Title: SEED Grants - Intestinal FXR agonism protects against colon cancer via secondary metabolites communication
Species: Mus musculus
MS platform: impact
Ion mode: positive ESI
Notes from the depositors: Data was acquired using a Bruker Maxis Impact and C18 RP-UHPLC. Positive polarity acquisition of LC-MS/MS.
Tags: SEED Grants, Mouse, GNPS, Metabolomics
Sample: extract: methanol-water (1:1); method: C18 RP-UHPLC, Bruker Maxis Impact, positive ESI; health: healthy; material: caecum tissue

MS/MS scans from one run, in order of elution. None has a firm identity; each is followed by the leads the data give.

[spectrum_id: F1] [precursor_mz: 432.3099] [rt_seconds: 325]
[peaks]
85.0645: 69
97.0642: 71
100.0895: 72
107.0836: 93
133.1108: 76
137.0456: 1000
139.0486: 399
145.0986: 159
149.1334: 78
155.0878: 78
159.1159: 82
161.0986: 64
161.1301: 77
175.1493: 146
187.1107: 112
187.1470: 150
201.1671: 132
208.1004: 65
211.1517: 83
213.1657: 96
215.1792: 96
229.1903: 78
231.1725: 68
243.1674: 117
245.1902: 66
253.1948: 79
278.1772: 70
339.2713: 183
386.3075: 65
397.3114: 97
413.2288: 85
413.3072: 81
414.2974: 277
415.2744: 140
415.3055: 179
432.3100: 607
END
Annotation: Tentative composition C26H42NO4+.

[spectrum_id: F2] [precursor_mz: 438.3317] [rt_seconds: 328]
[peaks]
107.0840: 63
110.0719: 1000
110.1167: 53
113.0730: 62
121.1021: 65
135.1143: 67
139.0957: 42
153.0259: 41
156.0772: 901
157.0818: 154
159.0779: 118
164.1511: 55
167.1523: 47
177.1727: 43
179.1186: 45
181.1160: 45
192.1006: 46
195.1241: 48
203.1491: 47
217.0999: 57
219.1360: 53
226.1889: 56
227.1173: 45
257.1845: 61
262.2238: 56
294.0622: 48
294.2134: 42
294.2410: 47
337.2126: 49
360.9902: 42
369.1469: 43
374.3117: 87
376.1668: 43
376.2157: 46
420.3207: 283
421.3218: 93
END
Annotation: Likely formula C24H43N3O4 ([M+H]+, ion C24H44N3O4+). A better scan would help confirm this.
Ranked candidates for C24H43N3O4 [M+H]+: CCCCCCCCCCCCCCCC(O)CC(=O)NC(Cc1cnc[nH]1)C(=O)O (in silico) (11%); other (89%)
Peak assignments: m/z 420.3207 C24H42N3O3+ (loss of H2O); m/z 337.2126 C18H29N2O4+; m/z 227.1173 C14H15N2O+; m/z 179.1186 C10H15N2O+; m/z 156.0772 C6H10N3O2+; m/z 121.1021 C9H13+; m/z 110.0719 C5H8N3+

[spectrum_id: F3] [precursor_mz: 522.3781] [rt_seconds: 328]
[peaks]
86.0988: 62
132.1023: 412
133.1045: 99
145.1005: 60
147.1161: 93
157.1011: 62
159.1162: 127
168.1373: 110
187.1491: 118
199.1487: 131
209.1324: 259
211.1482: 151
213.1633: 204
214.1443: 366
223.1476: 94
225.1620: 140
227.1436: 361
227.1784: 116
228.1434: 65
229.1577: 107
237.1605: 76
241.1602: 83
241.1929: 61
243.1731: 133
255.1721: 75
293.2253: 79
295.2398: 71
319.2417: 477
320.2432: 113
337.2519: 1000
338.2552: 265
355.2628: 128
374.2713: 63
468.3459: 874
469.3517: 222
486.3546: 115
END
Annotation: Composition C30H52NO6+; not identified further. Class: Steroids and steroid derivatives.
Peak assignments: m/z 468.3459 C30H46NO3+ (loss of 3 H2O); m/z 229.1577 C16H21O+; m/z 227.1784 C17H23+; m/z 227.1436 C16H19O+; m/z 223.1476 C17H19+; m/z 214.1443 C11H20NO3+; m/z 213.1633 C16H21+; m/z 211.1482 C16H19+; m/z 209.1324 C16H17+; m/z 199.1487 C15H19+; m/z 168.1373 C10H18NO+; m/z 159.1162 C12H15+; m/z 157.1011 C12H13+; m/z 147.1161 C11H15+; m/z 145.1005 C11H13+; m/z 132.1023 C6H14NO2+

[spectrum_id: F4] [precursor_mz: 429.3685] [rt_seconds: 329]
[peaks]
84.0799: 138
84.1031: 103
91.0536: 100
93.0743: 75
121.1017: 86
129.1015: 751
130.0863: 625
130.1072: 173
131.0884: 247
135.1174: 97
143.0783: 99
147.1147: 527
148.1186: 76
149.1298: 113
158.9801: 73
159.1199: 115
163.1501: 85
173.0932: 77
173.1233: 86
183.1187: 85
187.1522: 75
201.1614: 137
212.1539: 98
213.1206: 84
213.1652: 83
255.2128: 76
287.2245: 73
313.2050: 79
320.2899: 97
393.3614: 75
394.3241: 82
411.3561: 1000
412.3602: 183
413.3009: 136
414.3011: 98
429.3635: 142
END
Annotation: Composition C24H49N2O4+; not identified further. A better scan would help confirm this.

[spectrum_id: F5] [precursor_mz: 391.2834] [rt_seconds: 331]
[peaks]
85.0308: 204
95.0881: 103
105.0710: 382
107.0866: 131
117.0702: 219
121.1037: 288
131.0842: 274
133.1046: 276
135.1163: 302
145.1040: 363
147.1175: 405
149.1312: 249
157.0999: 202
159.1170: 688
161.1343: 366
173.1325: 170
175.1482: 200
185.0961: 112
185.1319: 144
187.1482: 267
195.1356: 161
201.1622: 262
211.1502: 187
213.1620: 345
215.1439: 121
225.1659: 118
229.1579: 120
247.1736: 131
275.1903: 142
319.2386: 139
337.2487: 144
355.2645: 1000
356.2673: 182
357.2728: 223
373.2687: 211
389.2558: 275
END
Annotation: Composition C24H39O4+; not identified further. A better scan would help confirm this.

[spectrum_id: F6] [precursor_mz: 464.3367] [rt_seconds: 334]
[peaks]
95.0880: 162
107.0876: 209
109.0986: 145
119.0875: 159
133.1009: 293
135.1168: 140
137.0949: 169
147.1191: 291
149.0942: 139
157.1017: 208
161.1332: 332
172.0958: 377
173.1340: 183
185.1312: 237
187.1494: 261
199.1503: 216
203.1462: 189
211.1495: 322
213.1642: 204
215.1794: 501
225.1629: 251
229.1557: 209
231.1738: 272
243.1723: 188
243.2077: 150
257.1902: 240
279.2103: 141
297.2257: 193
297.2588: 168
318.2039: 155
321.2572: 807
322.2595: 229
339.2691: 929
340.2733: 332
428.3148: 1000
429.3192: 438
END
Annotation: Ala-DCA, CC(NC(=O)CCC(C)C1CCC2C3CCC4CC(O)CCC4(C)C3CC(O)C12C)C(=O)O or a close isomer (C27H45NO5, [M+H]+).

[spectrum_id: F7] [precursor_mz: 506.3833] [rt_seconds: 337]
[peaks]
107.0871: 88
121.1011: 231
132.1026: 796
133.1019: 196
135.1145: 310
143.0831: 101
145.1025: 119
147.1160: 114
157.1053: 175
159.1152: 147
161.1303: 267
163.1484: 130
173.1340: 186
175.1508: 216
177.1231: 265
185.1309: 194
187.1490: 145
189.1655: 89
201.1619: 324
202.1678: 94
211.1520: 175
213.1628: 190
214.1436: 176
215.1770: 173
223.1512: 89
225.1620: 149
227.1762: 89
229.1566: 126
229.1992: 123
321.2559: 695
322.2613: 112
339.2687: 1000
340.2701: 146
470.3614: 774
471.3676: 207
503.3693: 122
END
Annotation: Mass differences fit 2 H2O to 470.3614. Fragments with one fitting formula: 163.1484 C12H19+, 121.1011 C9H13+.

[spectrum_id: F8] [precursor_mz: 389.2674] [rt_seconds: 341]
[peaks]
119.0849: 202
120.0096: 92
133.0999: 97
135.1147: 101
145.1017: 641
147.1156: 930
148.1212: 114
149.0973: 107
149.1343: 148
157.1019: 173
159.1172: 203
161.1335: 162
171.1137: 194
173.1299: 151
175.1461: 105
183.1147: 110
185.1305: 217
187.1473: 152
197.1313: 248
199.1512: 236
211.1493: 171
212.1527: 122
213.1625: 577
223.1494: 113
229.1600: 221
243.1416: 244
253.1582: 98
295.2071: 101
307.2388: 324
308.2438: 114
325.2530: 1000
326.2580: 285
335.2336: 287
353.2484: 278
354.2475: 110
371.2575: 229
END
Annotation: Tentative composition C24H37O4+. A better scan would help confirm this.

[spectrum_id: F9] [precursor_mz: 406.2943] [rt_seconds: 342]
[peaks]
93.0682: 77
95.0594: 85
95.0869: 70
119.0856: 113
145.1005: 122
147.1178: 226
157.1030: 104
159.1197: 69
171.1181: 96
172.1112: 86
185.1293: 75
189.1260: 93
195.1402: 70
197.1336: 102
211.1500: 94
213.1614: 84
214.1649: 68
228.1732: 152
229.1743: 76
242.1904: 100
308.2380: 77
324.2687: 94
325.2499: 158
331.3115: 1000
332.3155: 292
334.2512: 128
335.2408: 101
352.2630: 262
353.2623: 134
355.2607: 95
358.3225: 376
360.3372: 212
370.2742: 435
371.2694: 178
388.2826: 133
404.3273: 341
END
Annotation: Composition C24H40NO4+; not identified further. A better scan would help confirm this. Some main peaks are unassigned, so the spectrum may be mixed.

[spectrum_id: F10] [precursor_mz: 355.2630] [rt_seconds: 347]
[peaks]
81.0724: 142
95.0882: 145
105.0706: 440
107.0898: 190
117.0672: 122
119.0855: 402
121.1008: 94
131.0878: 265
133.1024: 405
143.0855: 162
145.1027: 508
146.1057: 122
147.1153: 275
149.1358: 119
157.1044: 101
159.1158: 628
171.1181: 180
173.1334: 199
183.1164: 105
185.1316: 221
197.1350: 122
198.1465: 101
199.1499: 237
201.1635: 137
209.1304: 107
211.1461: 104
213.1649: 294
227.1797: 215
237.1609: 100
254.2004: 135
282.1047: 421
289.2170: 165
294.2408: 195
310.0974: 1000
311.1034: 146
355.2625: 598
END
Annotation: Composition C24H35O2+; not identified further.

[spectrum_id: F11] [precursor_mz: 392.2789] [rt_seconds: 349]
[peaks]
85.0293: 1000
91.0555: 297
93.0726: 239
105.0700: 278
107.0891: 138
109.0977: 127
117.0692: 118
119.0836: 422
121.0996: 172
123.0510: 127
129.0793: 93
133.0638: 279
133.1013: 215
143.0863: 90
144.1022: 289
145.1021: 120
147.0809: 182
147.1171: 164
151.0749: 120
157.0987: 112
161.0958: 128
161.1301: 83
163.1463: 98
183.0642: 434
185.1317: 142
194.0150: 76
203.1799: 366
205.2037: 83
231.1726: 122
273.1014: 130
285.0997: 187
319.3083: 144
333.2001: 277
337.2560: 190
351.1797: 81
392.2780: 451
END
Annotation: Tentative composition C23H38NO4+.
Peak assignments: m/z 392.2780 precursor; m/z 203.1799 C15H23+; m/z 185.1317 C14H17+; m/z 183.0642 C9H11O4+; m/z 161.0958 C11H13O+; m/z 151.0749 C9H11O2+; m/z 147.1171 C11H15+; m/z 147.0809 C10H11O+; m/z 144.1022 C7H14NO2+; m/z 143.0863 C11H11+; m/z 133.1013 C10H13+; m/z 133.0638 C9H9O+; m/z 117.0692 C9H9+; m/z 105.0700 C8H9+; m/z 85.0293 C4H5O2+

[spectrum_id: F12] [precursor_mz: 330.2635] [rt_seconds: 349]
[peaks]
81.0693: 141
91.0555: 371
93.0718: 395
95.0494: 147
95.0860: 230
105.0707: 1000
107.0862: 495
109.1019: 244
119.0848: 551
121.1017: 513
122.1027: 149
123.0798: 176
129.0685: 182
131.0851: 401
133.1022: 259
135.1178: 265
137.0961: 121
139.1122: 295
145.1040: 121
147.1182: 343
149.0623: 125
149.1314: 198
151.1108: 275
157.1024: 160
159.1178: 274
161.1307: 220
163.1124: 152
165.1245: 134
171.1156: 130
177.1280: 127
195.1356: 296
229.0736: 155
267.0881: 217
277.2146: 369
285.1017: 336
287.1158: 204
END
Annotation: Composition C18H36NO4+; not identified further.

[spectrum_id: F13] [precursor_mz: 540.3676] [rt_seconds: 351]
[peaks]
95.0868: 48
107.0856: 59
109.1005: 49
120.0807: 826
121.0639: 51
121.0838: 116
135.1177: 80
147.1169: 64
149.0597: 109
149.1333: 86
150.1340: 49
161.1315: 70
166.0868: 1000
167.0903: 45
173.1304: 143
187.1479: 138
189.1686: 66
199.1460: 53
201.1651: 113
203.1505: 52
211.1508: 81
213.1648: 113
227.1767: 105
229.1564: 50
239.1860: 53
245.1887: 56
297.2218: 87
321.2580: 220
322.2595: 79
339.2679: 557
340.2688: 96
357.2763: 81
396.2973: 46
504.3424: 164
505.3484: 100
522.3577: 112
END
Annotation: Likely Phe-DCA, CC(CCC(=O)NC(Cc1ccccc1)C(=O)O)C1CCC2C3CCC4CC(O)CCC4(C)C3CC(O)C12C (C33H49NO5, [M+H]+).
Ranked candidates for C33H49NO5 [M+H]+: Phe-DCA, CC(CCC(=O)NC(Cc1ccccc1)C(=O)O)C1CCC2C3CCC4CC(O)CCC4(C)C3CC(O)C12C (70%); Phenylalanine conjugated chenodeoxycholic acid, CC(CCC(=O)NC(Cc1ccccc1)C(=O)O)C1CCC2C3C(O)CC4CC(O)CCC4(C)C3CCC12C (4%); other (26%)
Peak assignments: m/z 522.3577 C33H48NO4+ (loss of H2O); m/z 339.2679 C24H35O+; m/z 321.2580 C24H33+; m/z 297.2218 C21H29O+; m/z 187.1479 C14H19+; m/z 166.0868 C9H12NO2+ from *NC(Cc1ccccc1)C(=O)O; m/z 161.1315 C12H17+; m/z 149.1333 C11H17+; m/z 149.0597 C9H9O2+ from *C(Cc1ccccc1)C(=O)O; m/z 147.1169 C11H15+; m/z 135.1177 C10H15+; m/z 121.0639 C8H9O+; m/z 120.0807 C8H10N+ phenylalanine immonium; m/z 109.1005 C8H13+; m/z 107.0856 C8H11+

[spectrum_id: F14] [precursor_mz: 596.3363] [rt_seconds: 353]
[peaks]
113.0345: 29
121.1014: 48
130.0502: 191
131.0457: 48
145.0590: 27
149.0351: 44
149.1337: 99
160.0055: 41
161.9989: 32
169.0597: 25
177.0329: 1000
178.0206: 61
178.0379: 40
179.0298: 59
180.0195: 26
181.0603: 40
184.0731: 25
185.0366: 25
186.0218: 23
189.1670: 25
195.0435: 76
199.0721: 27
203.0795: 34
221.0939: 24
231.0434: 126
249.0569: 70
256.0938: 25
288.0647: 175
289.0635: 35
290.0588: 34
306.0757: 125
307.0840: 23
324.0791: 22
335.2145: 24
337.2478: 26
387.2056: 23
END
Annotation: Tentative composition C30H50N3O7S+.
Peak assignments: m/z 181.0603 C8H9N2O3+; m/z 179.0298 C4H7N2O6+; m/z 160.0055 C5H6NO3S+; m/z 149.0351 C7H5N2O2+; m/z 131.0457 C4H7N2O3+; m/z 130.0502 C5H8NO3+; m/z 121.1014 C9H13+

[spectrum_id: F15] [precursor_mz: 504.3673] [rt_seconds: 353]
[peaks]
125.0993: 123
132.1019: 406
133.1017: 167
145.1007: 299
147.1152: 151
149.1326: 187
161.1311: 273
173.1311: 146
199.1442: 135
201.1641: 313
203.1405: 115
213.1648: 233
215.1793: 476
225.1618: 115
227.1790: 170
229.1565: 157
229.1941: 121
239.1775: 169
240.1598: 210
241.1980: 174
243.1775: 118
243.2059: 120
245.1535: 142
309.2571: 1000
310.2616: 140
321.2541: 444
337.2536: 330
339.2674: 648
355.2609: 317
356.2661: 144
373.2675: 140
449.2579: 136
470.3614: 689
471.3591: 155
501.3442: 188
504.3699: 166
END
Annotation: Likely formula C30H49NO5 ([M+H]+, ion C30H50NO5+).

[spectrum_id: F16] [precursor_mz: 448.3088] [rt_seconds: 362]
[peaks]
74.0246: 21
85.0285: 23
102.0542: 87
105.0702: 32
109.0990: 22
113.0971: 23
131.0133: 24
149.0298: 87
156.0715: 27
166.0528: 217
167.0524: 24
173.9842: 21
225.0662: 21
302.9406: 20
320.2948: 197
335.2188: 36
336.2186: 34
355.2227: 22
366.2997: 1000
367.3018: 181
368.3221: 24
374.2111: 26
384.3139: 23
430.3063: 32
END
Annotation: Likely formula C23H45NO5S ([M+H]+, ion C23H46NO5S+). Class: Carboxylic acids and derivatives.
Ranked candidates for C23H45NO5S [M+H]+: CCCCCCC(O)CCCCCCCCCCC(=O)NC(CCS(C)=O)C(=O)O (in silico) (19%); CCCCCCCCCCCCCCCC(O)CC(=O)NC(CCS(C)=O)C(=O)O (in silico) (3%); other (78%)
Peak assignments: m/z 366.2997 C22H40NO3+ (loss of CH6O2S); m/z 320.2948 C21H38NO+; m/z 166.0528 C5H12NO3S+; m/z 102.0542 C4H8NO2+
